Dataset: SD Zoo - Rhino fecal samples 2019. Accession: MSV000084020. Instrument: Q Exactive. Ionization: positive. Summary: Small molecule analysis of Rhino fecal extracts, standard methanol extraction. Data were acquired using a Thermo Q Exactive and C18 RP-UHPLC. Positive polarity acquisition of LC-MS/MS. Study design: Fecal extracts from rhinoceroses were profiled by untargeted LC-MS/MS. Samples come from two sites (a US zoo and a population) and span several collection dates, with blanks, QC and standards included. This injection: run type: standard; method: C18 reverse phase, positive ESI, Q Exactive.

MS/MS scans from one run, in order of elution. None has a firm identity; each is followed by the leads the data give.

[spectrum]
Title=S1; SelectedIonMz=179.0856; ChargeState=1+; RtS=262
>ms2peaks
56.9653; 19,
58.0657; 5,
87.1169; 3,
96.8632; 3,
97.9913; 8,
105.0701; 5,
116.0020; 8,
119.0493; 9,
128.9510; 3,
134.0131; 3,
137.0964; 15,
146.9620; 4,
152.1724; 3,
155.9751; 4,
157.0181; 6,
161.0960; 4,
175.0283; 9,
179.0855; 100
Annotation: Unassigned.

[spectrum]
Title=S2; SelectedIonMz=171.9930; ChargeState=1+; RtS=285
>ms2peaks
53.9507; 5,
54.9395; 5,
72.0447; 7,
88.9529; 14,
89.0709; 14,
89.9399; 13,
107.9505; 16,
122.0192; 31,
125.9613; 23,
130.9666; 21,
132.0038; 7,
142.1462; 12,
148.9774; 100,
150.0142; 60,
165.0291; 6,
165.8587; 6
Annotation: Reads as inorganic or metal-containing ion.

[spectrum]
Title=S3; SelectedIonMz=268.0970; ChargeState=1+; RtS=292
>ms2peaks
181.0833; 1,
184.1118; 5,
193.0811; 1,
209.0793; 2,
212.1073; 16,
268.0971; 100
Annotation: The ion is C16H14NO3+.
Assigned peaks: m/z 268.0971 precursor; m/z 212.1073 C14H14NO+; m/z 184.1118 C13H14N+
Possible structures (probability): 0.30 Coumarin 343, O=C(O)c1cc2cc3c4c(c2oc1=O)CCCN4CCC3 as [M+H-H2O]+; 0.08 3-(4-Amino-2-methoxy-phenyl)-chromen-2-one, COc1cc(N)ccc1-c1cc2ccccc2oc1=O as [M+H]+; 0.05 3-(4-aminophenyl)-6-methoxychromen-2-one, COc1ccc2oc(=O)c(-c3ccc(N)cc3)cc2c1 as [M+H]+; 0.57 other

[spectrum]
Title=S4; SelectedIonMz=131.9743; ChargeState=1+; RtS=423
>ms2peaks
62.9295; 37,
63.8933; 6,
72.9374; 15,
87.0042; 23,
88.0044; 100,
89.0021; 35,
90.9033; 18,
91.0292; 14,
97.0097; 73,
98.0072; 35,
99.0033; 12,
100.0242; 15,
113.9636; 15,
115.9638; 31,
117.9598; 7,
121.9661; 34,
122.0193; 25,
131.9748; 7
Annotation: Losses from the precursor: H2O to 113.9636.
